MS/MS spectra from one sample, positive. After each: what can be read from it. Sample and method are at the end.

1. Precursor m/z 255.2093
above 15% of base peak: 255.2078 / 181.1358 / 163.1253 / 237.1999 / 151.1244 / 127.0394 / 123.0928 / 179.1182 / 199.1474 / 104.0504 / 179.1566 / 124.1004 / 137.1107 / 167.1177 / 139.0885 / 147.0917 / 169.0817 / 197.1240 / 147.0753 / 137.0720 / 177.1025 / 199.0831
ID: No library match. No confident formula. Neutral losses: H2O to 237.1999, C4H8 to 199.1474. Fragments with one fitting formula: 123.0928 C7H11N2+. It comes off at 4.5 min.

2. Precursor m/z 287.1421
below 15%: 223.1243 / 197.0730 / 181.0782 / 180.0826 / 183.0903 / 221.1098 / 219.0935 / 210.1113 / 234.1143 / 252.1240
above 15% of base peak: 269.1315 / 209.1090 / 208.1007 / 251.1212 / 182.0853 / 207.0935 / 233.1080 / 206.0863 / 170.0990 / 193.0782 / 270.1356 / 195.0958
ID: Reads as calcium adduct ion (CaC15H23N2O+). Confidence 0.71. It comes off at 4.5 min.

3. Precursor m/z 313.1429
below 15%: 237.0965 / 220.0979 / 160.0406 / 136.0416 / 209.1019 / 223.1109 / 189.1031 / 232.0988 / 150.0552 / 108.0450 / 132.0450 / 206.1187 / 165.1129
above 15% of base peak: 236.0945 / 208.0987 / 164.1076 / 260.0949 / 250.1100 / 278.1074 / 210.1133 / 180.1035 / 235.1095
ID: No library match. No confident formula. Fragments with one fitting formula: 164.1076 C10H14NO+, 108.0450 C6H6NO+. It comes off at 4.5 min.

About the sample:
Sample origin: Solanum tuberosum
Mass spectrometer: maXis Impact
Study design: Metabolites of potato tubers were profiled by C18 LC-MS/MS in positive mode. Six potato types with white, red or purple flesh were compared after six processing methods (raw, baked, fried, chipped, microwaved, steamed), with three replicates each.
Treatment: Chips
Strain: All Blue
Method: C18 reversed-phase, positive polarity, maXis Impact
Flesh color: Purple
Material: potato tuber
Project: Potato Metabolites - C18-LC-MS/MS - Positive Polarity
